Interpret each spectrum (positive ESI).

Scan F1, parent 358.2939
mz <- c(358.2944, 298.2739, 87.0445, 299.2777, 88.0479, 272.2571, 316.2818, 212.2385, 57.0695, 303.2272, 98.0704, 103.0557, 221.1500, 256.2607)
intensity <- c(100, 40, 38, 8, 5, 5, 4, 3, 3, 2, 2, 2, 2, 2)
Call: Mass differences fit C2H4O2 to 298.2739. Ion formula C20H40NO4+; adduct and structure open. A better scan would help confirm this. (p = 0.97). Eluted at 33.8 min.

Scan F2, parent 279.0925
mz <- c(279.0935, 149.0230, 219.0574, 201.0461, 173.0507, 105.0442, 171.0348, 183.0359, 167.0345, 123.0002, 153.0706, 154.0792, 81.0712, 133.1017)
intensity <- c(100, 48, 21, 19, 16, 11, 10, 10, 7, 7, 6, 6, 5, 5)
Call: Mass differences fit C6H6 to 201.0461. Fragments: 201.0461 C12H10OP+, 123.0002 C6H4OP+. Ion formula C18H16OP+; adduct and structure open. Eluted at 33.8 min.

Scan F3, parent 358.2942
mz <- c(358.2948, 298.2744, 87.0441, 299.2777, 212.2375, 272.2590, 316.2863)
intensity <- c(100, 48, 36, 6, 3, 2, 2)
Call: Mass differences fit C2H4O2 to 298.2744. Ion formula C20H40NO4+; adduct and structure open. A better scan would help confirm this. (p = 0.97). Eluted at 33.8 min.

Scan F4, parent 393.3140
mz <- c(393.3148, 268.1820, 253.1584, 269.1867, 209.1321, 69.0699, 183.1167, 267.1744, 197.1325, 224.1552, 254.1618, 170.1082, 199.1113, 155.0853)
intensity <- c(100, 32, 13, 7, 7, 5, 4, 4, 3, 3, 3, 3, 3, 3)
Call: Tentative composition C28H41O+. A better scan would help confirm this. (p = 0.89). Eluted at 33.8 min.
Structure candidates for C28H40O [M+H]+, most likely first: Ergosta-4,6,8(14),22-tetraen-3-one, CC(C)C(C)C=CC(C)C1CCC2=C3C=CC4=CC(=O)CCC4(C)C3CCC21C, p=33%; not listed, p=67%

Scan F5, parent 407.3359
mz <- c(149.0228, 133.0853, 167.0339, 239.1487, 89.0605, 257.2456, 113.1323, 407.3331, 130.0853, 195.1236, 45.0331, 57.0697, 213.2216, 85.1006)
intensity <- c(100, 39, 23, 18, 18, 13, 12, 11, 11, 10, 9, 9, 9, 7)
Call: Peaks explained: 239.1487 C10H23O6+, 213.2216 C14H29O+, 195.1236 C8H19O5+, 113.1323 C8H17+, 57.0697 C4H9+, 45.0331 C2H5O+. Tentative composition C22H47O6+. Eluted at 33.9 min.

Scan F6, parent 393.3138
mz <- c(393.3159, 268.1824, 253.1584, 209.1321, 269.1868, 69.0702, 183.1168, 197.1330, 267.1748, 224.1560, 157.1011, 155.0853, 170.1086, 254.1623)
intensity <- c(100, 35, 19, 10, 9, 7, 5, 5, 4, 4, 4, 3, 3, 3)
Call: Fragments: 253.1584 C18H21O+, 209.1321 C16H17+. Ion C28H41O+, likely [M+H]+ of C28H40O; structure open. (p = 0.75). Eluted at 33.9 min.
Structure candidates for C28H40O [M+H]+, most likely first: Ergosta-4,6,8(14),22-tetraen-3-one, CC(C)C(C)C=CC(C)C1CCC2=C3C=CC4=CC(=O)CCC4(C)C3CCC21C, p=24%; not listed, p=76%

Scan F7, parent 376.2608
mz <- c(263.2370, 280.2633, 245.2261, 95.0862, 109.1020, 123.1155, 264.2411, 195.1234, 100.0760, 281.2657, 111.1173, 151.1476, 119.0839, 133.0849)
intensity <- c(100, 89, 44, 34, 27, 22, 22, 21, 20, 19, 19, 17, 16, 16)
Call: By mass alone: 151.1476 C11H19+, 111.1173 C8H15+, 100.0760 C5H10NO+. Formula: undetermined. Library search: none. Eluted at 33.9 min.

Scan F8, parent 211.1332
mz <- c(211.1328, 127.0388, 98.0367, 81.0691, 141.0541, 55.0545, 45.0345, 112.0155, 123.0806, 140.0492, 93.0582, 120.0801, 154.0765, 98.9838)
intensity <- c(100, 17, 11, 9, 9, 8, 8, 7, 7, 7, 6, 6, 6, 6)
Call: By mass alone: 127.0388 C6H7O3+, 123.0806 C8H11O+, 55.0545 C4H7+. Formula: undetermined. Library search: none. Eluted at 33.9 min.

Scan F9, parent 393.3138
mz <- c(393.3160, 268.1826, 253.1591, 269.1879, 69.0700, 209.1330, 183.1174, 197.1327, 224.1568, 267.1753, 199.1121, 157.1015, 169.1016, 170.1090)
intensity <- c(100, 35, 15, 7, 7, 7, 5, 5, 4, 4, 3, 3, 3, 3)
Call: Fragments: 253.1591 C18H21O+, 209.1330 C16H17+, 183.1174 C14H15+, 69.0700 C5H9+. Ion C28H41O+, likely [M+H]+ of C28H40O; structure open. (p = 0.76). Eluted at 33.9 min.
Structure candidates for C28H40O [M+H]+, most likely first: Ergosta-4,6,8(14),22-tetraen-3-one, CC(C)C(C)C=CC(C)C1CCC2=C3C=CC4=CC(=O)CCC4(C)C3CCC21C, p=37%; not listed, p=63%

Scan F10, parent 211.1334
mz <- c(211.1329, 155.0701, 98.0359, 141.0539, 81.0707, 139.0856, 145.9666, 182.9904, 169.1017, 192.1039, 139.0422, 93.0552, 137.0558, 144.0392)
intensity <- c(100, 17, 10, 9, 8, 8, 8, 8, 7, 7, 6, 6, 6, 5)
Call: By mass alone: 155.0701 C8H11O3+, 93.0552 C3H9O3+. Formula: undetermined. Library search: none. Eluted at 33.9 min.

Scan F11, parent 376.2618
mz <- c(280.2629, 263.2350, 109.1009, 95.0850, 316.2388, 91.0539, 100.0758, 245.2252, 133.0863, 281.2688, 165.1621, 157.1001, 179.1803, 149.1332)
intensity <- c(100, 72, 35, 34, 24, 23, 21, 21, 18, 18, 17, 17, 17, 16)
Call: By mass alone: 133.0863 C6H13O3+, 109.1009 C8H13+, 100.0758 C5H10NO+, 95.0850 C7H11+, 91.0539 C7H7+. Formula: undetermined. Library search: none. Eluted at 33.9 min.

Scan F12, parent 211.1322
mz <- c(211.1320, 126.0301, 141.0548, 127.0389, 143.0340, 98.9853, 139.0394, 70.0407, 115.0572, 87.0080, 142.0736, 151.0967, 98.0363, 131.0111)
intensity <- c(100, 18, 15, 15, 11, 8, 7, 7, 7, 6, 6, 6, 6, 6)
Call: Assigned ions: 141.0548 C7H9O3+, 139.0394 C7H7O3+, 127.0389 C6H7O3+, 87.0080 C3H3O3+. Tentative composition C12H19O3+. Eluted at 33.9 min.

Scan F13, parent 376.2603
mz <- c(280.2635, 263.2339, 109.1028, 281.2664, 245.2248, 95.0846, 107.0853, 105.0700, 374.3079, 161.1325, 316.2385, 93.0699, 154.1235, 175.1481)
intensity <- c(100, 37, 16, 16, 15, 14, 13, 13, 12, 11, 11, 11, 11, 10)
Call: By mass alone: 161.1325 C12H17+, 107.0853 C8H11+, 105.0700 C8H9+, 93.0699 C7H9+. Formula: undetermined. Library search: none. Eluted at 33.9 min.

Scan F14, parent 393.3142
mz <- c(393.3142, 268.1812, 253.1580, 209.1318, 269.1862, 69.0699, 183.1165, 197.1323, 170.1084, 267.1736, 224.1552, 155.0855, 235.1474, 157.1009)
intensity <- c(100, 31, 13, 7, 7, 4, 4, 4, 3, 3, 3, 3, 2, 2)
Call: Tentative composition C28H41O+. A better scan would help confirm this. (p = 0.89). Eluted at 33.9 min.
Structure candidates for C28H40O [M+H]+, most likely first: Ergosta-4,6,8(14),22-tetraen-3-one, CC(C)C(C)C=CC(C)C1CCC2=C3C=CC4=CC(=O)CCC4(C)C3CCC21C, p=33%; not listed, p=67%

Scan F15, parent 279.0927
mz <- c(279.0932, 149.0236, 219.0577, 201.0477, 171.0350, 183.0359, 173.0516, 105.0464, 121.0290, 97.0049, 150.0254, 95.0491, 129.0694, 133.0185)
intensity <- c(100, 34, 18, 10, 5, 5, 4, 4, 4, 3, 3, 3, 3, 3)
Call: Mass differences fit C6H6 to 201.0477. Tentative composition C18H16OP+. Eluted at 33.9 min.

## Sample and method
Source: Stereospermum acuminatissimum
Study design: Dereplication of iridoid-type compounds in an extract of Stereospermum acuminatissimum using GNPS molecular networking.
Project: extraction of irridoids from stereospermum genus.
Tags: iridoids
Accession: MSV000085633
